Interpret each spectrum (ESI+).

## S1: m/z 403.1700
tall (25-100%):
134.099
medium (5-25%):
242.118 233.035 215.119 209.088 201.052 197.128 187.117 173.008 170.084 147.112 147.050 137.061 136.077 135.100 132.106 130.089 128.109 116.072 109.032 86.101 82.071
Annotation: By mass alone: 147.112 C6H15N2O2+, 136.077 C8H10NO+. No formula scored well. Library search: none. Observed at 152 s.

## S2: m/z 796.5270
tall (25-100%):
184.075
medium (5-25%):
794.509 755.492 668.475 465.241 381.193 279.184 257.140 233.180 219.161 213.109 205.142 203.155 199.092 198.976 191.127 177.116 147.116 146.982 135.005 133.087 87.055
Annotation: By mass alone: 87.055 C3H7N2O+. No formula scored well. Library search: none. Observed at 554 s.

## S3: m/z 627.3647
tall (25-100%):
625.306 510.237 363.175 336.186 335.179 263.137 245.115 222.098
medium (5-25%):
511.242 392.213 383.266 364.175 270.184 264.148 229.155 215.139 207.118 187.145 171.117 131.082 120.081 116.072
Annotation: By mass alone: 171.117 C13H15+, 120.081 C8H10N+. No formula scored well. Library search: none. Observed at 220 s.

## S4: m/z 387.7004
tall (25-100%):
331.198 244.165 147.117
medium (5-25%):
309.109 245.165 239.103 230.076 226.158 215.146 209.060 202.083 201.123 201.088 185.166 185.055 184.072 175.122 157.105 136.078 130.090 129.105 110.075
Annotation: By mass alone: 147.117 C11H15+. No formula scored well. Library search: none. Observed at 153 s.

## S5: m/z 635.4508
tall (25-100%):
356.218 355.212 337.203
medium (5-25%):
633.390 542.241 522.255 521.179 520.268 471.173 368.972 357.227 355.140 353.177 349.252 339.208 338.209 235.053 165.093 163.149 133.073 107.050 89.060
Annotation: By mass alone: 163.149 C12H19+, 107.050 C7H7O+, 89.060 C4H9O2+. No formula scored well. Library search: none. Observed at 415 s.

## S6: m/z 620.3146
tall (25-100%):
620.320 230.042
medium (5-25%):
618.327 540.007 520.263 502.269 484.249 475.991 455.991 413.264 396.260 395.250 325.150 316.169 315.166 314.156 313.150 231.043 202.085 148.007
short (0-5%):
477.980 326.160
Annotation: Tentative formulas, best first: C29H51NO11P+ (score 0.09, explains 80%). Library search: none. Observed at 339 s.

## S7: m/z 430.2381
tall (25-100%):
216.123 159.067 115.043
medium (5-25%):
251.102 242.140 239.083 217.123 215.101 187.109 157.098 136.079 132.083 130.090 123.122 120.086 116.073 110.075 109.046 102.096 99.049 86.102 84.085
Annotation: Tentative composition C21H36NO8+. A better scan would help confirm this. Observed at 224 s.
Fragment ions: 242.140 C12H20NO4+; 217.123 C14H17O2+; 216.123 C10H18NO4+; 159.067 C10H9NO+•

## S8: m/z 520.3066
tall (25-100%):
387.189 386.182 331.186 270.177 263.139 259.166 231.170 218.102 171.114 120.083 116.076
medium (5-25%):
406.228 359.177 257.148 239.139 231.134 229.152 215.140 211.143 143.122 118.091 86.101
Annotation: Tentative composition C24H43N5NaO6+. This ion alone may not settle the call. Observed at 229 s.
Fragment ions: 387.189 C19H28N2NaO5+; 231.170 C11H23N2O3+; 229.152 C9H22N2NaO3+; 211.143 C9H20N2NaO2+

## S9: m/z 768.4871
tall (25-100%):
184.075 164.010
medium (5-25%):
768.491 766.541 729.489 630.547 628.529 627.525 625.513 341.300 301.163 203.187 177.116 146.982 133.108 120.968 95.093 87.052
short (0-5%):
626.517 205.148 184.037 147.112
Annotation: Tentative composition C43H72NNaO7P+. This ion alone may not settle the call. Observed at 586 s.
Fragment ions: 768.491 C43H72NNaO7P+ (precursor); 630.547 C40H72NO4+; 177.116 C11H15NO+•; 146.982 C2H5NaO4P+; 120.968 C2H2O4P+

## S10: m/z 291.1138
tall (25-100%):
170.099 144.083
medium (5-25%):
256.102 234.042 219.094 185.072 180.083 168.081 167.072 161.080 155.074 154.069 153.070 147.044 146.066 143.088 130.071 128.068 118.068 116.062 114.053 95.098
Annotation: Tentative composition C15H19N2O2S+. A better scan would help confirm this. Observed at 217 s.
Fragment ions: 219.094 C12H15N2S+ (loss of C3H4O2); 185.072 C11H9N2O+; 170.099 C9H16NS+; 168.081 C12H10N+; 155.074 C11H9N+•; 154.069 C8H12NS+; 147.044 C9H7O2+; 144.083 C7H14NS+; 118.068 C5H12NS+
Candidates for C15H18N2O2S [M+H]+, with the chance of each: CC(=O)SCCC1c2[nH]c3ccccc3c2CCN1O 25%; not listed 75%

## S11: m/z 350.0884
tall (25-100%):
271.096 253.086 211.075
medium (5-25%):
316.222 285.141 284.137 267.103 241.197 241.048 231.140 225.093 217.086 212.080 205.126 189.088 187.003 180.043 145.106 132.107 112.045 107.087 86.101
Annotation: Tentative formulas, best first: C16H17ClN3O4+ (score 0.15, explains 62%). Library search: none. Observed at 269 s.

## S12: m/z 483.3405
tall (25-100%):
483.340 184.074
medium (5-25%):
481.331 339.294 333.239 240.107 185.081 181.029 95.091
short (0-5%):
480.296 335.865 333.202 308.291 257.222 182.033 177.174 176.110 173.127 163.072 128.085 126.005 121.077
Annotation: Tentative formulas, best first: C26H47N2O6+ (score 0.18, explains 65%). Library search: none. Observed at 405 s.

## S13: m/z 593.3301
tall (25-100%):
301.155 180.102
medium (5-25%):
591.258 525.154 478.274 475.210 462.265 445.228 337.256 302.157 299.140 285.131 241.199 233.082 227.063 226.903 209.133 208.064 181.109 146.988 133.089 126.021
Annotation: Ion C33H45N4O6+, likely [M+H]+ of C33H44N4O6; structure open. Likely class: Tetrapyrroles and derivatives. Observed at 429 s.
Fragment ions: 475.210 C29H31O6+; 462.265 C29H36NO4+; 445.228 C31H29N2O+; 337.256 C24H33O+; 301.155 C17H21N2O3+; 299.140 C17H19N2O3+; 209.133 C16H17+; 180.102 C10H14NO2+
Candidates for C33H44N4O6 [M+H]+, with the chance of each: Urobilinogen, CCC1=C(C)C(Cc2[nH]c(Cc3[nH]c(CC4NC(=O)C(C)=C4CC)c(C)c3CCC(=O)O)c(CCC(=O)O)c2C)NC1=O 30%; CCC1=C(C)C(Cc2[nH]c(Cc3[nH]c(C=C4NC(=O)C(C)C4CC)c(C)c3CCC(O)O)c(CCC(=O)O)c2C)=NC1=O 4%; CCC1=C(C)C(=Cc2[nH]c(Cc3[nH]c(CC4NC(=O)C(C)C4CC)c(C)c3CCC(=O)O)c(CCC(=O)O)c2C)NC1=O 4%; C=CC1=C(C)C(Cc2[nH]c(Cc3[nH]c(CC4NC(=O)C(C)C4CC)c(C)c3CCC(=O)O)c(CCC(=O)O)c2C)NC1=O 4%; CCC1=C(C)C(Cc2[nH]c(Cc3[nH]c(C=C4NC(O)C(C)C4CC)c(C)c3CCC(=O)O)c(CCC(=O)O)c2C)=NC1=O 4%; not listed 54%

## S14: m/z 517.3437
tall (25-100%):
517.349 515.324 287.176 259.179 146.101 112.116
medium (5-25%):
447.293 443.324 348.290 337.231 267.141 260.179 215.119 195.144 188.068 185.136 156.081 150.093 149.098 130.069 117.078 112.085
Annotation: By mass alone: 156.081 C11H10N+, 150.093 C9H12NO+. No formula scored well. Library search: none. Observed at 305 s.

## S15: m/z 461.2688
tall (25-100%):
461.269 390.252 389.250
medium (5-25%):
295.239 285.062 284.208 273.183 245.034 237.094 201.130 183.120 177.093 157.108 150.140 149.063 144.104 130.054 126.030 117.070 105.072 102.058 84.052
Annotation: By mass alone: 117.070 C9H9+. No formula scored well. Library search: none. Observed at 280 s.

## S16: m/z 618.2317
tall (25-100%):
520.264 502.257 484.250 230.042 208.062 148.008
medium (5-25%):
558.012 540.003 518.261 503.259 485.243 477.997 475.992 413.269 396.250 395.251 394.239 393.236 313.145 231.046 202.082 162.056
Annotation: Tentative composition C26H45NNaO10S2+. A better scan would help confirm this. Observed at 343 s.
Fragment ions: 208.062 C10H10NO4+; 162.056 C9H8NO2+; 148.008 C4H6NO3S+

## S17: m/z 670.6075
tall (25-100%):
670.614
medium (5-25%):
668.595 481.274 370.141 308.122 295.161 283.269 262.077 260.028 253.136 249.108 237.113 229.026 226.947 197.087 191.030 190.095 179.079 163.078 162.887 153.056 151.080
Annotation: Tentative composition C42H81NNaO3+. This ion alone may not settle the call. Observed at 767 s.

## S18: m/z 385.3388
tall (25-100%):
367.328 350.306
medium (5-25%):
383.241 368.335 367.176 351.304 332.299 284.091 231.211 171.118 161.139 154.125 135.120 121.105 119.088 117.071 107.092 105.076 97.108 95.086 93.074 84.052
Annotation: Tentative composition C22H45N2O3+. A better scan would help confirm this. Observed at 326 s.
Fragment ions: 351.304 C21H39N2O2+ (loss of CH6O); 350.306 C22H40NO2+ (loss of H2O + NH3); 171.118 C13H15+; 117.071 C9H9+; 95.086 C7H11+

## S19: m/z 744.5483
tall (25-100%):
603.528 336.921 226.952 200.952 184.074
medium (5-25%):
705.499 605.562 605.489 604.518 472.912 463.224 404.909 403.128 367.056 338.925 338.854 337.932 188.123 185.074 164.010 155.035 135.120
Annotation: Tentative composition C41H79NO8P+. Some main peaks are unassigned, so the spectrum may be mixed. Observed at 794 s.

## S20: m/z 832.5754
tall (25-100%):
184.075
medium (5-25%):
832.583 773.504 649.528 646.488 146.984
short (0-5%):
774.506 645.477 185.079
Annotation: Ion C48H83NO8P+, likely [M+H]+ of C48H82NO8P; structure open. Likely class: Glycerophospholipids. Observed at 533 s.
Fragment ions: 832.583 C48H83NO8P+ (precursor); 774.506 C44H73NO8P+ (loss of C4H10); 146.984 C4H4O4P+

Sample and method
Species: Mus musculus
Acquired on: maXis 4G
Run details: material: feces; extract: methanol-water (7:3); treatment: PLT bile acid gavage
Study: Bile acids gavage experiment
Repository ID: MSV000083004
